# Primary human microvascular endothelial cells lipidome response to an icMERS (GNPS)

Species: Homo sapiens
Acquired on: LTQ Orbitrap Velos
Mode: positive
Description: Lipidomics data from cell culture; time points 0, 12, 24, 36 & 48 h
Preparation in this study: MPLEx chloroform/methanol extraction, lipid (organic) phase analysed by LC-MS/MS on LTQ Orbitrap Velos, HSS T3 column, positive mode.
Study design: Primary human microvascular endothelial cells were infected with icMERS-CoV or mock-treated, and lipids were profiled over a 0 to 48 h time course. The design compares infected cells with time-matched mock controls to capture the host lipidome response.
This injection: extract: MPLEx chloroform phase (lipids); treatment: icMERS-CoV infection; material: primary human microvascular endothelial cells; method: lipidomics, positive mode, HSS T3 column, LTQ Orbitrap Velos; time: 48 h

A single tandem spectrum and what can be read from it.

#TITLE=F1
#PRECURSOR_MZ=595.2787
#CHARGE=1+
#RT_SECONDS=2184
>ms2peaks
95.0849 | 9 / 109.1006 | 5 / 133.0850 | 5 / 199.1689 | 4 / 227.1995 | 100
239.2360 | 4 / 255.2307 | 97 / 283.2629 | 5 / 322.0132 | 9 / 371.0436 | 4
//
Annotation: Small ions: 109.1006 C8H13+, 95.0849 C7H11+.
